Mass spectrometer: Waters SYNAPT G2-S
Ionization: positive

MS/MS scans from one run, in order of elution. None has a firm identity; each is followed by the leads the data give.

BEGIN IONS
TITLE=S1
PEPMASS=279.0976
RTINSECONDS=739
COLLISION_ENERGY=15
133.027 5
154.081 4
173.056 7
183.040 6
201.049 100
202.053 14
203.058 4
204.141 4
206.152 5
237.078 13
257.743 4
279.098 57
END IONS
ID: Precursor loses C6H6 to 201.049. Formula: undetermined. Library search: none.

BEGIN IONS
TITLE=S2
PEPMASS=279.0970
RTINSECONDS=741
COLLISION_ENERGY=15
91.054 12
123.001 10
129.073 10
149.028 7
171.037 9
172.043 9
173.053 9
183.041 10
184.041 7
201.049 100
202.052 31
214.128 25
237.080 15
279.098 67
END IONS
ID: Precursor loses C6H6 to 201.049. By mass alone: 173.053 C6H9N2O4+. Formula: undetermined. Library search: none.

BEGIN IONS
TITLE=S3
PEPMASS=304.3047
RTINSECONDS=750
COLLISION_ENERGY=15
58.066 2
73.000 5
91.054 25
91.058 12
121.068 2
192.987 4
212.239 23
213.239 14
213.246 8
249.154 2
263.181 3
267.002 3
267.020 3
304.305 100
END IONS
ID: Precursor loses C3H9NO2 to 213.239. By mass alone: 58.066 C3H8N+. Formula: undetermined. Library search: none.

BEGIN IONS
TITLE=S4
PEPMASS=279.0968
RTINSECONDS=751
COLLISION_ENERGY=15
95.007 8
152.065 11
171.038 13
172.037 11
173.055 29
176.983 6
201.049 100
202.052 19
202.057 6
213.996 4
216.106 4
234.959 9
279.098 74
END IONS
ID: Precursor loses C6H6 to 201.049. By mass alone: 171.038 C6H7N2O4+. Formula: undetermined. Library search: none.

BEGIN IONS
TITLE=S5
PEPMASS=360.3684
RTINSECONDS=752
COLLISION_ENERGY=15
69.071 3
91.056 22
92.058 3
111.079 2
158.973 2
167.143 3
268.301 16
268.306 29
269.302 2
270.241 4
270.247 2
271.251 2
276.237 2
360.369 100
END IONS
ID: By mass alone: 69.071 C5H9+. Formula: undetermined. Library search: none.

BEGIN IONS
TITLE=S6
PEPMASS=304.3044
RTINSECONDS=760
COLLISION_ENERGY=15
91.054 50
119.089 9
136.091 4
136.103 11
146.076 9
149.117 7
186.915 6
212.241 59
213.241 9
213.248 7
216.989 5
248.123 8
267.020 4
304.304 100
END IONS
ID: Precursor loses C3H9NO2 to 213.241. Formula: undetermined. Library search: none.

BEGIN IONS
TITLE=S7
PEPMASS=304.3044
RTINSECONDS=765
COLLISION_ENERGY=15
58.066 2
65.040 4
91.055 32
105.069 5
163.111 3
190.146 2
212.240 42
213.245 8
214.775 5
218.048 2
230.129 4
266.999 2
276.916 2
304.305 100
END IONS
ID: By mass alone: 65.040 C5H5+, 58.066 C3H8N+. Formula: undetermined. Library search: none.

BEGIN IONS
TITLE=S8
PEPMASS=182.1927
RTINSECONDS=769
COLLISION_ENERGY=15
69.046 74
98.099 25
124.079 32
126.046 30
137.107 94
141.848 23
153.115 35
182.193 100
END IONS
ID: Formula: undetermined. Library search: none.

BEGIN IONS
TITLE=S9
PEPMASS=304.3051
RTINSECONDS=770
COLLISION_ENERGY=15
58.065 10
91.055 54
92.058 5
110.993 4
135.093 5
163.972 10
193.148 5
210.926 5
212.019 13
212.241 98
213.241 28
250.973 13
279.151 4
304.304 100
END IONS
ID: Precursor loses C3H9NO2 to 213.241. By mass alone: 58.065 C3H8N+. Formula: undetermined. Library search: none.

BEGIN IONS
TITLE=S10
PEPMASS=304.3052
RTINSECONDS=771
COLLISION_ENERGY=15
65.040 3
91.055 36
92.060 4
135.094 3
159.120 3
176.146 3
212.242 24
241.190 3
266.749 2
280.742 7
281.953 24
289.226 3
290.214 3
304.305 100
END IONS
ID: By mass alone: 65.040 C5H5+. Formula: undetermined. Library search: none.

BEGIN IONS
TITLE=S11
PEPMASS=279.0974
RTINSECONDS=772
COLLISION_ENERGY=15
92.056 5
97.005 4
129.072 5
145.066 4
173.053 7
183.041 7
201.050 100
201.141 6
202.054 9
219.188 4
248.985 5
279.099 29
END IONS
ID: Precursor loses C6H6 to 201.050. By mass alone: 173.053 C6H9N2O4+. Formula: undetermined. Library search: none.

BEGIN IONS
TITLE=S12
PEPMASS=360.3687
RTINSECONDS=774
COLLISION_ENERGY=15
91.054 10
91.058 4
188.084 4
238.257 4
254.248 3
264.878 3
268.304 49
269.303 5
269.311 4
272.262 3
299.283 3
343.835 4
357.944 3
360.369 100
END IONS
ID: Precursor loses C3H9NO2 to 269.303. By mass alone: 91.054 C7H7+. Formula: undetermined. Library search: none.

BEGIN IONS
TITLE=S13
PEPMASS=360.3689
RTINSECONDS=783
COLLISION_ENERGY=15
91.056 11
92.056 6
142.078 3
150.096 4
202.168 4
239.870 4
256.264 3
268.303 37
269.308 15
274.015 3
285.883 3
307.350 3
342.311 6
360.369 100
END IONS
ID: Formula: undetermined. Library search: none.

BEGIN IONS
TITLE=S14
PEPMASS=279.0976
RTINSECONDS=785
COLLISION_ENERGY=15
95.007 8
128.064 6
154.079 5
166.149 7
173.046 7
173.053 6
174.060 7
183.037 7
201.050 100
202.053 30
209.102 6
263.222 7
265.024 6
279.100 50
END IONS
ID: Precursor loses C6H6 to 201.050. By mass alone: 173.053 C6H9N2O4+. Formula: undetermined. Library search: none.

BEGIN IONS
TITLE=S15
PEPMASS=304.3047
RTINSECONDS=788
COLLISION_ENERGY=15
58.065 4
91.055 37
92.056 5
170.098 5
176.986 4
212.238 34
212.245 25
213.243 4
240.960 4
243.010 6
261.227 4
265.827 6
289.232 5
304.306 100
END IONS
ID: By mass alone: 58.065 C3H8N+. Formula: undetermined. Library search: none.
